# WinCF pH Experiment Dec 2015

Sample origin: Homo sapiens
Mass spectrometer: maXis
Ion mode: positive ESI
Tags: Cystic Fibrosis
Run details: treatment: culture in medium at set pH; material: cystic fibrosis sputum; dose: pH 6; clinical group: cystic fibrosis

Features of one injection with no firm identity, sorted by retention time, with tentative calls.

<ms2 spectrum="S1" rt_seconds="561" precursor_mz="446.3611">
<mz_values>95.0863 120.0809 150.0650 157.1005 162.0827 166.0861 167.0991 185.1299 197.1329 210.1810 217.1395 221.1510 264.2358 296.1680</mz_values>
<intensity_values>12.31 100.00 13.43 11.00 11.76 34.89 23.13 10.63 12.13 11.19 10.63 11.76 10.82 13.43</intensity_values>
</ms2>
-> Ion C28H48NO3+, likely [M+H]+ of C28H47NO3; structure open.

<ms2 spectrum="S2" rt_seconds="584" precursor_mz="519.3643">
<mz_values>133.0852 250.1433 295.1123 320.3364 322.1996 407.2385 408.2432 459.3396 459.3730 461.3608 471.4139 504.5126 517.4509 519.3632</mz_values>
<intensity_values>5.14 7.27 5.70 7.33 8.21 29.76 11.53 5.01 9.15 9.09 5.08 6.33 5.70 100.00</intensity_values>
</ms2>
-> No confident match or formula.

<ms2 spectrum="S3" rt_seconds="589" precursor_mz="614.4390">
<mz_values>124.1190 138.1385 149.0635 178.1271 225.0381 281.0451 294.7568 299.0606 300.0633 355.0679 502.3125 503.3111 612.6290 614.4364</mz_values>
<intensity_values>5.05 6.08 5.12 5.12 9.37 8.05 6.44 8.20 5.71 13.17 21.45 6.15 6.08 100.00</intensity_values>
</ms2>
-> No annotation.

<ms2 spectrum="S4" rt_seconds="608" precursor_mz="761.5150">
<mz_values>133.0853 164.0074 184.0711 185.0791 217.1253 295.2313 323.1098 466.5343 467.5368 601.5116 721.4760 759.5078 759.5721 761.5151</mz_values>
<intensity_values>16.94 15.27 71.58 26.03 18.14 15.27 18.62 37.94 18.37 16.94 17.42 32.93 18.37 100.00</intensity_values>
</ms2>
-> Unassigned.

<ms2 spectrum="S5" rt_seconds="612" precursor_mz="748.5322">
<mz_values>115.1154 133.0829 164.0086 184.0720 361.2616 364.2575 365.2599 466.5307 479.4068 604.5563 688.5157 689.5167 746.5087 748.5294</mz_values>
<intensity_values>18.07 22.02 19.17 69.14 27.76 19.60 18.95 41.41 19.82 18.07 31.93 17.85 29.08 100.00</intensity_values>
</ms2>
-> Neutral losses: C2H4O2 to 688.5157.

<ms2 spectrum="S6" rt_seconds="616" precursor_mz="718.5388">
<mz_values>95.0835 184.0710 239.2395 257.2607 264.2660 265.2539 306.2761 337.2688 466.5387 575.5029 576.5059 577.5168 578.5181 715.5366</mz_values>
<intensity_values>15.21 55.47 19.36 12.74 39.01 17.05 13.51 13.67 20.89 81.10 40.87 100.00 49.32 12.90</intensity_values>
<assignment>"" "C9H12O4+•" "" "" "C18H34N+" "" "C20H36NO+" "" "" "C37H67O4+" "C33H71NO4P+" "C37H69O4+" "" ""</assignment>
</ms2>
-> Best ion formula, uncertain: C39H77NO8P+. This scan alone may not settle the call. Estimated probability 0.75.

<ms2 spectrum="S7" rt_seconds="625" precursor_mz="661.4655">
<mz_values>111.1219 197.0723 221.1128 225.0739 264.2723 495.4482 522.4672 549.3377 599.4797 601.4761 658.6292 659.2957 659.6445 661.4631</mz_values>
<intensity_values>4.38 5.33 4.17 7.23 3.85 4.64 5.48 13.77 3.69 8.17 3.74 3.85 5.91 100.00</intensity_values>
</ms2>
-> Best ion formula, uncertain: C37H66NaO8+. This ion alone may not settle the call.

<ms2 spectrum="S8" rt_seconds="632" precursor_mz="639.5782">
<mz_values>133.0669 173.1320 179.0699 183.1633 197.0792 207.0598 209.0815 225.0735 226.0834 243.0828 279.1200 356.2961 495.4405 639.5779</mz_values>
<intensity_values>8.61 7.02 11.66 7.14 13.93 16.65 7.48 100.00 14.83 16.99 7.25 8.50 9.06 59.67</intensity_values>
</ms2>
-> Low-mass fragments fit 173.1320 C13H17+.

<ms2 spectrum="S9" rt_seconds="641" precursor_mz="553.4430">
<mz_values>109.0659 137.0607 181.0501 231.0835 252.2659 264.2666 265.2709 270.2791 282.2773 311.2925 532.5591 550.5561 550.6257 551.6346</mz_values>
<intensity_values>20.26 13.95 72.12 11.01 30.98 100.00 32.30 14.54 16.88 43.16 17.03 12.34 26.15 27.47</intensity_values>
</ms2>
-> No confident match or formula.

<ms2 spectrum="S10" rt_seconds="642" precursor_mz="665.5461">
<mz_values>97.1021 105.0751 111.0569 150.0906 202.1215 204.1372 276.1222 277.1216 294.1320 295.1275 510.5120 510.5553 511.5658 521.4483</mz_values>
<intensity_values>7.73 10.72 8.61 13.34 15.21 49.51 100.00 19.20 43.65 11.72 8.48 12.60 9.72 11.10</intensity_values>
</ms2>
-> Unassigned.

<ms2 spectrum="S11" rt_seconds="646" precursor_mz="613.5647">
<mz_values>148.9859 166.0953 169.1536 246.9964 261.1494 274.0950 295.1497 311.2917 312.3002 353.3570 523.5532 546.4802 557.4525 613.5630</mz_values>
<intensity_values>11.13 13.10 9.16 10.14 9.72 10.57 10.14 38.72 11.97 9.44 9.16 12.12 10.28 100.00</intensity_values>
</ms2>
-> No confident match or formula.

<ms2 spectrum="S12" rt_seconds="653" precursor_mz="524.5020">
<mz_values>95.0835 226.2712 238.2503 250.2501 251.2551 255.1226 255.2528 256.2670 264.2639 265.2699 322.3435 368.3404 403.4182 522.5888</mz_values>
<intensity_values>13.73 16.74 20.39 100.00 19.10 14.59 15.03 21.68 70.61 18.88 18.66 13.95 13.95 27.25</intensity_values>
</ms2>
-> Best ion formula, uncertain: C33H66NO3+. Some main peaks are unassigned, so the spectrum may be mixed.

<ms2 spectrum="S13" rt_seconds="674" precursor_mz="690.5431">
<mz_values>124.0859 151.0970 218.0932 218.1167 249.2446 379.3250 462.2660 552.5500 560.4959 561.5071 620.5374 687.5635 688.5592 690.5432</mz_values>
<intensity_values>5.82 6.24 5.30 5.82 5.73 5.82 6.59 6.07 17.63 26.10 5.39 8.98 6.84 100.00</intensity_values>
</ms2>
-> Low-mass fragments fit 124.0859 C6H10N3+.

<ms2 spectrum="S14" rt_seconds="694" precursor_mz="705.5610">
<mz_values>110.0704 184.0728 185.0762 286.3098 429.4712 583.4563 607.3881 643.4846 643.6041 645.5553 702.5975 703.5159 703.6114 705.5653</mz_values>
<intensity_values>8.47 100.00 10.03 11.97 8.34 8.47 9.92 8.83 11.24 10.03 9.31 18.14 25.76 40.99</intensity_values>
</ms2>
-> Low-mass fragments fit 110.0704 C5H8N3+.

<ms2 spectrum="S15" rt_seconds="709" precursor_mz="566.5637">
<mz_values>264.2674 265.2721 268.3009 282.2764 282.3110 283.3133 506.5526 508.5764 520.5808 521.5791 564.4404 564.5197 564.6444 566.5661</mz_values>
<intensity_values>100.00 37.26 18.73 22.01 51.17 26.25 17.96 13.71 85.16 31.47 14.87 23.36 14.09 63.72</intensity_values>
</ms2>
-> Unknown.
